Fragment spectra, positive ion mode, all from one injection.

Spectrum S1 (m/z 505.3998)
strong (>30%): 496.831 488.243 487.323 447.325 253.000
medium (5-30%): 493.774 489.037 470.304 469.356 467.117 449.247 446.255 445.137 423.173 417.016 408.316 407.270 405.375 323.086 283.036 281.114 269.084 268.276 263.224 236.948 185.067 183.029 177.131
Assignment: Tentative composition C30H53N2O4+. A better scan would help confirm this. It comes off at 1464 s.

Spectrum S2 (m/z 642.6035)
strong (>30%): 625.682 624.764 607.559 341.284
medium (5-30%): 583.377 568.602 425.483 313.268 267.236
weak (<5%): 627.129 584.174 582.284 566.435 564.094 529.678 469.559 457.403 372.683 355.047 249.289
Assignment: Tentative composition C39H80NO5+. It comes off at 1500 s.

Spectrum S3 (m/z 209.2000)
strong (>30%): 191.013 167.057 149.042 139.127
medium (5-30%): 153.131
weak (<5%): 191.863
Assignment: Likely siloxane background ion. Confidence 0.95. It comes off at 1483 s.

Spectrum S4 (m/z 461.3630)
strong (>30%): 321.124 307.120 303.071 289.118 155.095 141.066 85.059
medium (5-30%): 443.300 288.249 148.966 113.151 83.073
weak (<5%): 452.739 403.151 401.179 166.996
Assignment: The ion is C29H49O4+. A better scan would help confirm this. Some main peaks are unassigned, so the spectrum may be mixed. It comes off at 1496 s.

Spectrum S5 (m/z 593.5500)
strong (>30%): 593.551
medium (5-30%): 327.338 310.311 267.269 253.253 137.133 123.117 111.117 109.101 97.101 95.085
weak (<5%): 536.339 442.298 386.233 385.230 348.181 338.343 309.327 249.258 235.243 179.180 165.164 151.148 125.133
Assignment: Tentative composition C38H73O4+. It comes off at 1476 s.
Fragment ions: 95.085 C7H11+; 97.101 C7H13+; 109.101 C8H13+; 111.117 C8H15+; 123.117 C9H15+; 125.133 C9H17+; 137.133 C10H17+; 151.148 C11H19+; 165.164 C12H21+; 179.180 C13H23+; 235.243 C17H31+; 249.258 C18H33+; 253.253 C17H33O+; 267.269 C18H35O+; 593.551 C38H73O4+ precursor

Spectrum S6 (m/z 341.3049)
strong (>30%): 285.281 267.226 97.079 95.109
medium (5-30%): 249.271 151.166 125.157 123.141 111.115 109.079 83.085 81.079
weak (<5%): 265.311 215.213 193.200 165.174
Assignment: Tentative composition C21H41O3+. It comes off at 1501 s.

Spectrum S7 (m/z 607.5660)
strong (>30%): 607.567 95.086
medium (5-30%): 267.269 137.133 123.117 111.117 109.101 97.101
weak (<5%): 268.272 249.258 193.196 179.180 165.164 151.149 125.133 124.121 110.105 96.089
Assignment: The ion is C39H75O4+. Class: Glycerolipids. Confidence 1.00. It comes off at 1498 s.
Fragment ions: 95.086 C7H11+; 97.101 C7H13+; 109.101 C8H13+; 111.117 C8H15+; 123.117 C9H15+; 125.133 C9H17+; 137.133 C10H17+; 151.149 C11H19+; 165.164 C12H21+; 179.180 C13H23+; 249.258 C18H33+; 267.269 C18H35O+; 607.567 C39H75O4+ precursor

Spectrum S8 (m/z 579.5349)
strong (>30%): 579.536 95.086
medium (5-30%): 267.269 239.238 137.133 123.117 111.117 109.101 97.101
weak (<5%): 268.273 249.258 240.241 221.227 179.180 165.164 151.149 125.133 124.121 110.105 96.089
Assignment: Tentative composition C37H71O4+. It comes off at 1446 s.
Fragment ions: 95.086 C7H11+; 97.101 C7H13+; 109.101 C8H13+; 111.117 C8H15+; 123.117 C9H15+; 125.133 C9H17+; 137.133 C10H17+; 151.149 C11H19+; 165.164 C12H21+; 221.227 C16H29+; 239.238 C16H31O+; 249.258 C18H33+; 267.269 C18H35O+; 579.536 C37H71O4+ precursor

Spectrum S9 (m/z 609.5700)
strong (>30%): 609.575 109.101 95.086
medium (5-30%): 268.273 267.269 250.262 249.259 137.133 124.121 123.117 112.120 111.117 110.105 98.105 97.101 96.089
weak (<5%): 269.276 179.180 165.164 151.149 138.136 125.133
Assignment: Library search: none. Candidate ion formulas, none certain: C41H73N2O+, score 0.13. By mass alone: 151.149 C11H19+, 137.133 C10H17+, 125.133 C9H17+, 123.117 C9H15+, 111.117 C8H15+, 109.101 C8H13+, 97.101 C7H13+, 95.086 C7H11+. It comes off at 1499 s.

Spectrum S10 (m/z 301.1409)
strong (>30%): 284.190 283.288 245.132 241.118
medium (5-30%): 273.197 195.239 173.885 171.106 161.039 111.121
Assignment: Tentative composition C16H22NaO4+. A better scan would help confirm this. It comes off at 1461 s.

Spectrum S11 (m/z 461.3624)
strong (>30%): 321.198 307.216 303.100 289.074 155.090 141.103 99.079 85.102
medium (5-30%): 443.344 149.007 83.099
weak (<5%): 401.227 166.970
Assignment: Tentative composition C29H49O4+. A better scan would help confirm this. Some main peaks are unassigned, so the spectrum may be mixed. It comes off at 1441 s.

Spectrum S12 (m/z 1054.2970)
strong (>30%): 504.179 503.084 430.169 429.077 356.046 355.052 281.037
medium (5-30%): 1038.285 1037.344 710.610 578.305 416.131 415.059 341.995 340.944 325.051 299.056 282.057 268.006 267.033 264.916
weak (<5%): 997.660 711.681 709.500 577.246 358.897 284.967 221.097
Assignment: Likely siloxane background ion. A better scan would help confirm this. Confidence 0.93. It comes off at 1507 s.

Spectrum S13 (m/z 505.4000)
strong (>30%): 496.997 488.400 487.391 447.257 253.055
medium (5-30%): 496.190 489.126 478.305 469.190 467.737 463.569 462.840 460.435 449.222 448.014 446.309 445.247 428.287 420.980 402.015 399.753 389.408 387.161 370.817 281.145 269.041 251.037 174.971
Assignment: Tentative composition C30H53N2O4+. It comes off at 1523 s.

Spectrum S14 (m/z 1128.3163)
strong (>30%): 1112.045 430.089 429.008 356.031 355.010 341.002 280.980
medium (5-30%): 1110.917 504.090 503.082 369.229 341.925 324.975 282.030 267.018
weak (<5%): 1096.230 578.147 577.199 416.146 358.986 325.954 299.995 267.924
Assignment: Likely siloxane background ion. A better scan would help confirm this. Confidence 0.93. It comes off at 1530 s.

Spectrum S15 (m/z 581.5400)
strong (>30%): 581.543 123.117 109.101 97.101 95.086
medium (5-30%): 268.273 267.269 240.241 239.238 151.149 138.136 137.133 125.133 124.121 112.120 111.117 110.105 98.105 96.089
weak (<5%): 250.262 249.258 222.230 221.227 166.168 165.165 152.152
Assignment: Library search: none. Candidate ion formulas, none certain: C39H69N2O+, score 0.11. By mass alone: 165.165 C12H21+, 151.149 C11H19+, 137.133 C10H17+, 125.133 C9H17+, 123.117 C9H15+, 111.117 C8H15+, 109.101 C8H13+, 97.101 C7H13+, 95.086 C7H11+. It comes off at 1449 s.

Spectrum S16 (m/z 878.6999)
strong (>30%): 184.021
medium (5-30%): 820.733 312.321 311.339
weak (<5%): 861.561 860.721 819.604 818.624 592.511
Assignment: Tentative composition C52H97NO7P+. A better scan would help confirm this. Some main peaks are unassigned, so the spectrum may be mixed. It comes off at 1432 s.

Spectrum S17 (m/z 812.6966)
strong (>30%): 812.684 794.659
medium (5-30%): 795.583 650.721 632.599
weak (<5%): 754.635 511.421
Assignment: Tentative composition C48H94NO8+. A better scan would help confirm this. It comes off at 1467 s.

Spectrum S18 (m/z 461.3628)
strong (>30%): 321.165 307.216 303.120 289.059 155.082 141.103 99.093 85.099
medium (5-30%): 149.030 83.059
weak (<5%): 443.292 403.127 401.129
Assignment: The ion is C29H49O4+. A better scan would help confirm this. Some main peaks are unassigned, so the spectrum may be mixed. It comes off at 1517 s.

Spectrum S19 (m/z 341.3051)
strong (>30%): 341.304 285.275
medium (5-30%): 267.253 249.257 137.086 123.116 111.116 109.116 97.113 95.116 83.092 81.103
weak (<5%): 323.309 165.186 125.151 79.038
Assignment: Tentative composition C21H41O3+. Some main peaks are unassigned, so the spectrum may be mixed. It comes off at 1450 s.

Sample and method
Species: Homo sapiens
Mass spectrometer: LTQ Velos ETD
Study design: Cerebrospinal fluid from patients with undiagnosed diseases, their relatives and a reference population of people with no known metabolic disease was analysed by lipidomics and metabolomics. Each patient is compared against the reference population to find outlying metabolites and lipids.
Method: LC-MS/MS lipidomics, positive mode
Clinical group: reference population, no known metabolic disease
Material: cerebrospinal fluid
Study: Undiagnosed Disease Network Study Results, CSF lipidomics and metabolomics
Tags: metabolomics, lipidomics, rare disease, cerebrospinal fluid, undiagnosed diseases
